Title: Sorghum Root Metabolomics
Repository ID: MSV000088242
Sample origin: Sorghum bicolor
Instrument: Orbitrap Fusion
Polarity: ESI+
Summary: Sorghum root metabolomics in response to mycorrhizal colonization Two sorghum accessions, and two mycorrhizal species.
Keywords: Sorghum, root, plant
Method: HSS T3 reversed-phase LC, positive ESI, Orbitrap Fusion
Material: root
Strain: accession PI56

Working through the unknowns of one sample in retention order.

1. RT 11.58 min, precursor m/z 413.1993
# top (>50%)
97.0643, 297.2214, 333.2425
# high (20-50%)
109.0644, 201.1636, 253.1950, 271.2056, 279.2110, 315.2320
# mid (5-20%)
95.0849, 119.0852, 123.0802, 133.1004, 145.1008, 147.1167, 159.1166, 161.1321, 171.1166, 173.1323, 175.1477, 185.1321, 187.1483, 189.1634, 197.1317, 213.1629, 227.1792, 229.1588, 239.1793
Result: Likely formula C21H32O6S ([M+H]+, ion C21H33O6S+).
Annotated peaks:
95.0849 = C7H11+
97.0643 = C6H9O+
109.0644 = C7H9O+
119.0852 = C9H11+
123.0802 = C8H11O+
133.1004 = C10H13+
145.1008 = C11H13+
147.1167 = C11H15+
159.1166 = C12H15+
161.1321 = C12H17+
171.1166 = C13H15+
173.1323 = C13H17+
175.1477 = C13H19+
185.1321 = C14H17+
187.1483 = C14H19+
189.1634 = C14H21+
197.1317 = C15H17+
201.1636 = C15H21+
213.1629 = C16H21+
227.1792 = C17H23+
229.1588 = C16H21O+
239.1793 = C18H23+
253.1950 = C19H25+
271.2056 = C19H27O+

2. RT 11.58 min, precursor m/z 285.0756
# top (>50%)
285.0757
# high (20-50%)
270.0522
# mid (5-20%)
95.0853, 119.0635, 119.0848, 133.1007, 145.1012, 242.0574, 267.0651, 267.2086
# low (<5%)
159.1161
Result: Likely formula C16H12O5 ([M+H]+, ion C16H13O5+). A better scan would help confirm this.
Annotated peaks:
242.0574 = C14H10O4+•
267.0651 = C16H11O4+ (H2O lost)
270.0522 = C15H10O5+•
285.0757 = C16H13O5+ (precursor)
Structure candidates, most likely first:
27% Obtusifolin, COc1c(O)c(C)cc2c1C(=O)c1c(O)cccc1C2=O as [M+H]+
5% 2-(3-hydroxy-4-methoxyphenyl)chromenylium-5,7-diol, COc1ccc(-c2ccc3c(O)cc(O)cc3[o+]2)cc1O as [M]+
3% Glycitein, COc1cc2c(=O)c(-c3ccc(O)cc3)coc2cc1O as [M+H]+
65% something else

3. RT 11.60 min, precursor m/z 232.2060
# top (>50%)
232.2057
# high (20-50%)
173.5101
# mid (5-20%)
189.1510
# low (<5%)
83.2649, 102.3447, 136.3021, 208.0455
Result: Tentative composition C16H26N+. A better scan would help confirm this.

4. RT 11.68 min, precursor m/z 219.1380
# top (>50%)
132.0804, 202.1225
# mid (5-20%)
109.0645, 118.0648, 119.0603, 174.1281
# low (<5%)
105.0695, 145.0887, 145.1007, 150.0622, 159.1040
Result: Ion formula C14H19O2+; adduct and structure open. A better scan would help confirm this. Some main peaks are unassigned, so the spectrum may be mixed.

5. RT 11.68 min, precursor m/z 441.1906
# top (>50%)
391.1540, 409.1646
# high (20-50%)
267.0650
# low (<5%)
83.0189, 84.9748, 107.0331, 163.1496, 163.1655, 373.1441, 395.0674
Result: Likely formula C25H28O7 ([M+H]+, ion C25H29O7+).
Annotated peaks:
267.0650 = C16H11O4+
391.1540 = C24H23O5+ (CH6O2 lost)

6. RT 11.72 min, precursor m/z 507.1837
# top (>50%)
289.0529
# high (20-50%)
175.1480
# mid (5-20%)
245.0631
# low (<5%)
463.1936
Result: Tentative composition C23H32NaO11+.
Annotated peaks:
175.1480 = C13H19+
245.0631 = C8H14NaO7+
289.0529 = C9H14NaO9+

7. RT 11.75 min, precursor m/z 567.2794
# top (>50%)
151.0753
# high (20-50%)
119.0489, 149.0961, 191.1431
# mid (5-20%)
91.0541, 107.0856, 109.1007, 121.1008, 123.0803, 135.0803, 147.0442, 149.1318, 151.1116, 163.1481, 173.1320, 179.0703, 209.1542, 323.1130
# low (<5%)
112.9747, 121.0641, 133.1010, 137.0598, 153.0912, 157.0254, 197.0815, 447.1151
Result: By mass alone: 173.1320 C13H17+, 151.1116 C10H15O+, 151.0753 C9H11O2+, 149.1318 C11H17+, 149.0961 C10H13O+, 135.0803 C9H11O+, 123.0803 C8H11O+, 121.1008 C9H13+, 109.1007 C8H13+, 107.0856 C8H11+, 91.0541 C7H7+. Formula: undetermined. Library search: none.

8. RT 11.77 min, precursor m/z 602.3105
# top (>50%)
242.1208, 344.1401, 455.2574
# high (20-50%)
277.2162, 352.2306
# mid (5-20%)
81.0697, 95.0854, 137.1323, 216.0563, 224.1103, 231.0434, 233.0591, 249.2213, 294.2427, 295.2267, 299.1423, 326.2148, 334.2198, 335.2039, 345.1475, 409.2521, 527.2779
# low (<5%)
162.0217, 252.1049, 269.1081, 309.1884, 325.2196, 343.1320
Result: By mass alone: 137.1323 C10H17+, 95.0854 C7H11+, 81.0697 C6H9+. Formula: undetermined. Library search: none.

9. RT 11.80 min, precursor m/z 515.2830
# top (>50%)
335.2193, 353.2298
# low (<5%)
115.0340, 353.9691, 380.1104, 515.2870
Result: Tentative composition C24H44NaO10+.
Annotated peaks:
353.2298 = C18H34NaO5+
515.2870 = C24H44NaO10+ (precursor)

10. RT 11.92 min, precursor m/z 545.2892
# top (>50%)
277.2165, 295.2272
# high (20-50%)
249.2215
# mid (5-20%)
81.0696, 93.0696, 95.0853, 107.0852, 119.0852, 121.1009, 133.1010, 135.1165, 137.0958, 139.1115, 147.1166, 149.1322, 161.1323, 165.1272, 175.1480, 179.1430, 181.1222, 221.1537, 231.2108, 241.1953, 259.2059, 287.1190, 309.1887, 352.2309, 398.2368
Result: Tentative composition C26H45N2O8S+.

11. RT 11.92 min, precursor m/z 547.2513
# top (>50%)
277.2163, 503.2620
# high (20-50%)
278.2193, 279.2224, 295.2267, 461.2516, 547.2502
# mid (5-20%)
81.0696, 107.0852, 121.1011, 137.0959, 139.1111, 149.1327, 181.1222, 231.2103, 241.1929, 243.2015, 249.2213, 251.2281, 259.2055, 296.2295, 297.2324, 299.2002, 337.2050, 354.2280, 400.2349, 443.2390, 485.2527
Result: Tentative composition C27H40NaO10+.
Annotated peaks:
81.0696 = C6H9+
107.0852 = C8H11+
121.1011 = C9H13+
137.0959 = C9H13O+
139.1111 = C9H15O+
149.1327 = C11H17+
181.1222 = C11H17O2+
231.2103 = C17H27+
249.2213 = C17H29O+
259.2055 = C18H27O+
277.2163 = C18H29O2+
295.2267 = C18H31O3+
299.2002 = C20H27O2+
443.2390 = C24H36NaO6+
461.2516 = C26H37O7+ (CH3NaO3 lost)
547.2502 = C27H40NaO10+ (precursor)

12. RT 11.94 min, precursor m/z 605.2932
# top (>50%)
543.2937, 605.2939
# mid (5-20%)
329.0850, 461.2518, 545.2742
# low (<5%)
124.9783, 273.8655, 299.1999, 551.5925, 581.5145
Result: Likely formula C30H46O11 ([M+Na]+, ion C30H46NaO11+).

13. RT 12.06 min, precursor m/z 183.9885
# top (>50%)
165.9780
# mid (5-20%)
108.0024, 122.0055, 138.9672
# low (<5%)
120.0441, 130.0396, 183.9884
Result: [M+H]+ of C7H5NOS2; best candidate, uncertain: 2-hydroxysulfanyl-1,3-benzothiazole, OSc1nc2ccccc2s1.
Annotated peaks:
122.0055 = C6H4NS+ (CH2OS lost)
165.9780 = C7H4NS2+ (H2O lost)
183.9884 = C7H6NOS2+ (precursor)
Structure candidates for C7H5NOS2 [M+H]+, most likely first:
58% 2-hydroxysulfanyl-1,3-benzothiazole, OSc1nc2ccccc2s1
42% something else

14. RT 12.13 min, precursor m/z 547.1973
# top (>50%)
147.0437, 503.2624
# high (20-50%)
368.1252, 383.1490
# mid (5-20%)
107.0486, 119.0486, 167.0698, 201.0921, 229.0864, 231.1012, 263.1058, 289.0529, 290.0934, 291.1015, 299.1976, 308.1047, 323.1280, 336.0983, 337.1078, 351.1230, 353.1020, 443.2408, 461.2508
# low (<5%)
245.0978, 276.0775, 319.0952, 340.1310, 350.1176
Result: Likely formula C31H30O9 ([M+H]+, ion C31H31O9+).
Annotated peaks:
107.0486 = C7H7O+
119.0486 = C8H7O+
147.0437 = C9H7O2+
167.0698 = C9H11O3+
231.1012 = C14H15O3+
263.1058 = C18H15O2+
291.1015 = C19H15O3+
319.0952 = C20H15O4+
368.1252 = C21H20O6+•

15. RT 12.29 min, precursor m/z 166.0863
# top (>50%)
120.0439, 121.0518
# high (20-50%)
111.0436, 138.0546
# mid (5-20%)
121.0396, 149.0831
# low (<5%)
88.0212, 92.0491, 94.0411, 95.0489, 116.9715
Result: [M+H]+ of C9H11NO2; best candidate, uncertain: (NE)-N-[(4-ethoxyphenyl)methylidene]hydroxylamine, CCOc1ccc(C=NO)cc1.
Annotated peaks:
95.0489 = C6H7O+ (C3H5NO lost)
111.0436 = C6H7O2+ (C3H5N lost)
120.0439 = C7H6NO+ (C2H6O lost)
121.0518 = C7H7NO+•
138.0546 = C7H8NO2+ (C2H4 lost)
149.0831 = C9H11NO+•
Structure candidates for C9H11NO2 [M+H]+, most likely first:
68% (NE)-N-[(4-ethoxyphenyl)methylidene]hydroxylamine, CCOc1ccc(C=NO)cc1
5% 4-(1-oxidoazetidin-1-ium-1-yl)phenol, [O-][N+]1(c2ccc(O)cc2)CCC1
27% something else
